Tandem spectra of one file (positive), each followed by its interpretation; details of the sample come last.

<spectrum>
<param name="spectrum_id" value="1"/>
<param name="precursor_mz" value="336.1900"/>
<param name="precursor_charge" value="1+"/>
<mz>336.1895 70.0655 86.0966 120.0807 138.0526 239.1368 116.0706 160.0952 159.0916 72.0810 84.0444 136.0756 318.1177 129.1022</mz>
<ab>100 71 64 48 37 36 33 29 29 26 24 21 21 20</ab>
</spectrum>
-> Ion C15H27N3NaO4+, likely [M+Na]+ of C15H27N3O4; structure open. Another ion of the same compound would help confirm this. Retention 0.8 min.
Fragment ions: 336.1895 precursor | 239.1368 C10H20N2NaO3+ (C5H7NO lost) | 159.0916 C10H11N2+ (C5H16NNaO4 lost) | 138.0526 C5H9NNaO2+ (C10H18N2O2 lost) | 136.0756 C8H10NO+ | 129.1022 C6H13N2O+ | 120.0807 C8H10N+ | 116.0706 C5H10NO2+ | 86.0966 C5H12N+ | 84.0444 C4H6NO+ | 72.0810 C4H10N+ | 70.0655 C4H8N+

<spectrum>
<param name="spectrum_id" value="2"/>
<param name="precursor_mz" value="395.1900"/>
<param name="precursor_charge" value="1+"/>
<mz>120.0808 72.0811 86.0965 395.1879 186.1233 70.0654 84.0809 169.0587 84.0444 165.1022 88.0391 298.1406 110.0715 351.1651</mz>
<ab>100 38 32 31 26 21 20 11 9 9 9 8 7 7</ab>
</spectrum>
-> Best ion formula, uncertain: C16H28N4NaO6+. Another ion of the same compound would help confirm this. Retention 0.8 min.
Fragment ions: 395.1879 precursor | 351.1651 C14H24N4NaO5+ (C2H4O lost) | 298.1406 C13H20N3O5+ (C3H8NNaO lost) | 186.1233 C8H16N3O2+ | 169.0587 C5H10N2NaO3+ | 165.1022 C9H13N2O+ | 120.0808 C8H10N+ | 110.0715 C5H8N3+ | 88.0391 C3H6NO2+ | 86.0965 C5H12N+ | 84.0809 C5H10N+ | 84.0444 C4H6NO+ | 72.0811 C4H10N+ | 70.0654 C4H8N+

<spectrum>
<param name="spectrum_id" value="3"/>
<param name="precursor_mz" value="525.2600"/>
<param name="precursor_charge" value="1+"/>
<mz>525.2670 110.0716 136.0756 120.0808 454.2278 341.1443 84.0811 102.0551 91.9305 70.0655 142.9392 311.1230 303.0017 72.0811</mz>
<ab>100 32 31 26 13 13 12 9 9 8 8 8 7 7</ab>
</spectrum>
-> Low-mass fragments fit 136.0756 C8H10NO+, 120.0808 C8H10N+, 110.0716 C5H8N3+, 102.0551 C4H8NO2+, 84.0811 C5H10N+, 72.0811 C4H10N+, 70.0655 C4H8N+. Commonly read as 136.0756 (tyrosine immonium), 120.0808 (phenylalanine immonium), 110.0716 (histidine immonium), though other structures fit. Retention 0.8 min.

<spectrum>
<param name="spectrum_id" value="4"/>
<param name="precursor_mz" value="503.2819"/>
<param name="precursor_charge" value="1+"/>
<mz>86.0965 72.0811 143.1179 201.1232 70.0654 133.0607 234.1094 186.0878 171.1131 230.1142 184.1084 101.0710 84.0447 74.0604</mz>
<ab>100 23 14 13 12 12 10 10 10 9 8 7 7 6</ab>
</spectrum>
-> Ion C21H39N6O8+, likely [M+H]+ of C21H38N6O8; structure open. Retention 0.8 min.
Fragment ions: 234.1094 C8H16N3O5+ | 230.1142 C9H16N3O4+ | 201.1232 C9H17N2O3+ | 186.0878 C7H12N3O3+ | 184.1084 C8H14N3O2+ | 171.1131 C8H15N2O2+ | 143.1179 C7H15N2O+ | 133.0607 C4H9N2O3+ | 101.0710 C4H9N2O+ | 86.0965 C5H12N+ | 84.0447 C4H6NO+ | 74.0604 C3H8NO+ | 72.0811 C4H10N+ | 70.0654 C4H8N+

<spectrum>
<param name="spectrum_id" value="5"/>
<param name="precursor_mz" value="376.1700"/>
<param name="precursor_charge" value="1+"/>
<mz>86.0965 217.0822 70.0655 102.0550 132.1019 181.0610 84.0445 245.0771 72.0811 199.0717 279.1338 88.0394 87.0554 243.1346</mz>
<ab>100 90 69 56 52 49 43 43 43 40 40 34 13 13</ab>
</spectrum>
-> Ion C15H26N3O8+, likely [M+H]+ of C15H25N3O8; structure open. Likely class: Polypeptides. Retention 0.8 min.
Chance of each structure for C15H25N3O8 [M+H]+: Asp-Glu-Ile, CCC(C)C(NC(=O)C(CCC(=O)O)NC(=O)C(N)CC(=O)O)C(=O)O (12%) | Asp-Glu-Leu, CC(C)CC(NC(=O)C(CCC(=O)O)NC(=O)C(N)CC(=O)O)C(=O)O (10%) | Glu-Asp-Leu, CC(C)CC(NC(=O)C(CC(=O)O)NC(=O)C(N)CCC(=O)O)C(=O)O (3%) | other (75%)
Fragment ions: 279.1338 C14H19N2O4+ (CH7NO4 lost) | 245.0771 C9H13N2O6+ (C6H13NO2 lost) | 243.1346 C11H19N2O4+ (C4H7NO4 lost) | 217.0822 C8H13N2O5+ (C7H13NO3 lost) | 199.0717 C8H11N2O4+ (C7H15NO4 lost) | 181.0610 C8H9N2O3+ (C7H17NO5 lost) | 132.1019 C6H14NO2+ | 102.0550 C4H8NO2+ | 88.0394 C3H6NO2+ | 87.0554 C3H7N2O+ | 86.0965 C5H12N+ | 84.0445 C4H6NO+ | 72.0811 C4H10N+ | 70.0655 C4H8N+

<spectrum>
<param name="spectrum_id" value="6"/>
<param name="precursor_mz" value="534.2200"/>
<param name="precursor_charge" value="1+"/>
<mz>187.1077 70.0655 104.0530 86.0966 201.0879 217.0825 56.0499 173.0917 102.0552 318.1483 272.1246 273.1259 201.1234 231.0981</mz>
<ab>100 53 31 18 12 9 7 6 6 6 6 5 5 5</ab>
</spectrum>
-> Best ion formula, uncertain: C24H32N5O9+. Another ion of the same compound would help confirm this. Retention 0.8 min.
Fragment ions: 318.1483 C21H20NO2+ | 272.1246 C11H18N3O5+ | 231.0981 C9H15N2O5+ | 217.0825 C8H13N2O5+ | 201.1234 C9H17N2O3+ | 201.0879 C8H13N2O4+ | 187.1077 C8H15N2O3+ | 173.0917 C7H13N2O3+ | 102.0552 C4H8NO2+ | 86.0966 C5H12N+ | 70.0655 C4H8N+ | 56.0499 C3H6N+

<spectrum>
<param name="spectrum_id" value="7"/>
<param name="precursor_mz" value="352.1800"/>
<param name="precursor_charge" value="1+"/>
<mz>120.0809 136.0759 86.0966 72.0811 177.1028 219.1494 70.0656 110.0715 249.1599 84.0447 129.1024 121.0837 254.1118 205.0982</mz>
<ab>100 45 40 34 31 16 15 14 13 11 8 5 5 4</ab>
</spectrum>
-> Low-mass fragments fit 136.0759 C8H10NO+, 129.1024 C6H13N2O+, 120.0809 C8H10N+, 110.0715 C5H8N3+, 86.0966 C5H12N+, 84.0447 C4H6NO+, 72.0811 C4H10N+, 70.0656 C4H8N+. Commonly read as 136.0759 (tyrosine immonium), 120.0809 (phenylalanine immonium), 86.0966 (leucine or isoleucine immonium), though other structures fit. Retention 0.8 min.

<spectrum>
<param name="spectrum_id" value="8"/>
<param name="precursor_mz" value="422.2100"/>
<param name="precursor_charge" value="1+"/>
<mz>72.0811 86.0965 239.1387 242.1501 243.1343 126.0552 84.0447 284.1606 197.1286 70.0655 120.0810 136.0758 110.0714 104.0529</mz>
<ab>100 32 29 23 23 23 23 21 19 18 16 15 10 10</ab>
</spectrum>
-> Low-mass fragments fit 136.0758 C8H10NO+, 126.0552 C6H8NO2+, 120.0810 C8H10N+, 110.0714 C5H8N3+, 86.0965 C5H12N+, 84.0447 C4H6NO+, 72.0811 C4H10N+, 70.0655 C4H8N+. Commonly read as 136.0758 (tyrosine immonium), 120.0810 (phenylalanine immonium), 86.0965 (leucine or isoleucine immonium), though other structures fit. Formula candidates: C21H32N3O4S+, score 0.11. Retention 0.8 min.

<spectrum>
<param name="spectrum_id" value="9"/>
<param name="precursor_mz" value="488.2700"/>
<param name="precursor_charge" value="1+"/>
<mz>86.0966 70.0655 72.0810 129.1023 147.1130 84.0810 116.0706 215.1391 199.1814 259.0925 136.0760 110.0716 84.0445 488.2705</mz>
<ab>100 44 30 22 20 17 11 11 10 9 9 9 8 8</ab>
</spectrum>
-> Best ion formula, uncertain: C21H38N5O8+. Retention 0.8 min.
Fragment ions: 488.2705 precursor | 259.0925 C10H15N2O6+ | 215.1391 C10H19N2O3+ | 199.1814 C11H23N2O+ | 147.1130 C6H15N2O2+ | 136.0760 C8H10NO+ | 129.1023 C6H13N2O+ | 116.0706 C5H10NO2+ | 110.0716 C5H8N3+ | 86.0966 C5H12N+ | 84.0810 C5H10N+ | 84.0445 C4H6NO+ | 72.0810 C4H10N+ | 70.0655 C4H8N+

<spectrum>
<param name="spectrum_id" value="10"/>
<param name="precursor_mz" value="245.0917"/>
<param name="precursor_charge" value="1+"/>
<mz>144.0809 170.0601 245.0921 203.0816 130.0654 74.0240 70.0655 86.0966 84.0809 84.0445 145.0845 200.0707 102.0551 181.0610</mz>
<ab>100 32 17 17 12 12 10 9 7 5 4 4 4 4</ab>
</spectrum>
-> The ion is C13H13N2O3+. This scan alone may not settle the call. Retention 0.9 min.
Chance of each structure for C13H12N2O3 [M+H]+: 2-[2-(1H-indol-3-yl)-4-oxoazetidin-1-yl]acetic acid, O=C(O)CN1C(=O)CC1c1c[nH]c2ccccc12 (10%) | O=Cn1c2c(c3ccccc31)CC(C(=O)O)NC2 (7%) | other (83%)
Fragment ions: 245.0921 precursor | 203.0816 C11H11N2O2+ (C2H2O lost) | 200.0707 C12H10NO2+ (CH3NO lost) | 170.0601 C11H8NO+ (C2H5NO2 lost) | 144.0809 C10H10N+ (C3H3NO3 lost) | 130.0654 C9H8N+ (C4H5NO3 lost) | 84.0445 C4H6NO+ (C9H7NO2 lost) | 74.0240 C2H4NO2+ (C11H9NO lost) | 70.0655 C4H8N+ (C9H5NO3 lost)

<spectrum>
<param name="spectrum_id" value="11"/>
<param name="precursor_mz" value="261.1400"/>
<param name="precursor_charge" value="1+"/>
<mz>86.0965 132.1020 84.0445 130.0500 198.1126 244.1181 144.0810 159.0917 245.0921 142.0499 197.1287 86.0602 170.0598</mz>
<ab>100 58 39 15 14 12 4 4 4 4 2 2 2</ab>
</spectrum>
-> Low-mass fragments fit 132.1020 C6H14NO2+, 86.0965 C5H12N+, 84.0445 C4H6NO+. Commonly read as 86.0965 (leucine or isoleucine immonium), 84.0445 (glutamate or glutamine fragment), though other structures fit. Retention 0.9 min.

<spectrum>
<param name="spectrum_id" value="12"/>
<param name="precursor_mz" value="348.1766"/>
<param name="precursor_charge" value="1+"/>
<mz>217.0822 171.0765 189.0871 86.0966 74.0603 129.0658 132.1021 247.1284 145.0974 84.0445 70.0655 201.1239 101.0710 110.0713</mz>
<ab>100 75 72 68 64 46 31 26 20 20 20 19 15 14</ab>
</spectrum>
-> [M+H]+ of C14H25N3O7; a weak lead is Thr-Asp-Ile, CCC(C)C(NC(=O)C(CC(=O)O)NC(=O)C(N)C(C)O)C(=O)O or something close to it. Likely class: Polypeptides. Retention 0.9 min.
Chance of each structure for C14H25N3O7 [M+H]+: Thr-Asp-Ile, CCC(C)C(NC(=O)C(CC(=O)O)NC(=O)C(N)C(C)O)C(=O)O (29%) | Thr-Asp-Leu, CC(C)CC(NC(=O)C(CC(=O)O)NC(=O)C(N)C(C)O)C(=O)O (10%) | other (61%)
Fragment ions: 247.1284 C10H19N2O5+ (C4H7NO2 lost) | 217.0822 C8H13N2O5+ (C6H13NO2 lost) | 201.1239 C9H17N2O3+ (C5H9NO4 lost) | 189.0871 C7H13N2O4+ (C7H13NO3 lost) | 171.0765 C7H11N2O3+ (C7H15NO4 lost) | 145.0974 C6H13N2O2+ | 132.1021 C6H14NO2+ | 129.0658 C5H9N2O2+ | 110.0713 C5H8N3+ | 101.0710 C4H9N2O+ | 86.0966 C5H12N+ | 84.0445 C4H6NO+ | 74.0603 C3H8NO+ | 70.0655 C4H8N+

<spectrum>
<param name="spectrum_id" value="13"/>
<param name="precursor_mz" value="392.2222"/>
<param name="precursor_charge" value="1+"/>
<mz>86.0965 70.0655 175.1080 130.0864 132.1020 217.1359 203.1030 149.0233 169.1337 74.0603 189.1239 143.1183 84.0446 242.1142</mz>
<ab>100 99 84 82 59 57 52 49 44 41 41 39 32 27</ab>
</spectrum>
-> Best ion formula, uncertain: C16H31N4O7+. What was isolated is the M+1 isotope of that ion. Retention 0.9 min.

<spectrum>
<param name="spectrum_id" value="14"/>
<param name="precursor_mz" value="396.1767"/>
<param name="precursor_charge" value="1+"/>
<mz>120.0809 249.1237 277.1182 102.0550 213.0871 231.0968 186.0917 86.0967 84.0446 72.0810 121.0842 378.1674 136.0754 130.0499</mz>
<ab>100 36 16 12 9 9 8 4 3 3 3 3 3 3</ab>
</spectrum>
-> [M+H]+ of C18H25N3O7; a weak lead is Phe-Glu-Thr, CC(O)C(NC(=O)C(CCC(=O)O)NC(=O)C(N)Cc1ccccc1)C(=O)O or something close to it. Retention 0.9 min.
Chance of each structure for C18H25N3O7 [M+H]+: Phe-Glu-Thr, CC(O)C(NC(=O)C(CCC(=O)O)NC(=O)C(N)Cc1ccccc1)C(=O)O (40%) | Glu-Phe-Thr, CC(O)C(NC(=O)C(Cc1ccccc1)NC(=O)C(N)CCC(=O)O)C(=O)O (20%) | other (40%)
Fragment ions: 277.1182 C14H17N2O4+ (C4H9NO3 lost) | 249.1237 C13H17N2O3+ (C5H9NO4 lost) | 231.0968 C9H15N2O5+ (C9H11NO2 lost) | 213.0871 C9H13N2O4+ (C9H13NO3 lost) | 186.0917 C12H12NO+ | 120.0809 C8H10N+ | 102.0550 C4H8NO2+ | 86.0967 C5H12N+

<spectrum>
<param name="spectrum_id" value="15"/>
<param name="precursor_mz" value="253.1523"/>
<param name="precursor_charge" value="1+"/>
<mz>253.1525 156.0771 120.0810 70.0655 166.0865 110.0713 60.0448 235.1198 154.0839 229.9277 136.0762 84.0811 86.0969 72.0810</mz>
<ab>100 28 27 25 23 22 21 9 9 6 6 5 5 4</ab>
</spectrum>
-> Ion C11H22N2NaO3+, likely [M+Na]+ of C11H22N2O3; structure open. Likely class: Carboxylic acids and derivatives. Retention 0.9 min.
Fragment ions: 253.1525 precursor | 166.0865 C9H12NO2+ (C2H10NNaO lost) | 154.0839 C6H13NNaO2+ (C5H9NO lost) | 136.0762 C8H10NO+ (C3H12NNaO2 lost) | 120.0810 C8H10N+ (C3H12NNaO3 lost) | 86.0969 C5H12N+ (C6H10NNaO3 lost) | 84.0811 C5H10N+ (C6H12NNaO3 lost) | 72.0810 C4H10N+ (C7H12NNaO3 lost) | 70.0655 C4H8N+ (C7H14NNaO3 lost) | 60.0448 C2H6NO+ (C9H16NNaO2 lost)

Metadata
Species: Mus musculus
MS platform: Q Exactive
Sample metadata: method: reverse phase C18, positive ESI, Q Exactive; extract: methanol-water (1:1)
Project: ABX 3D Mouse Plates 1-16
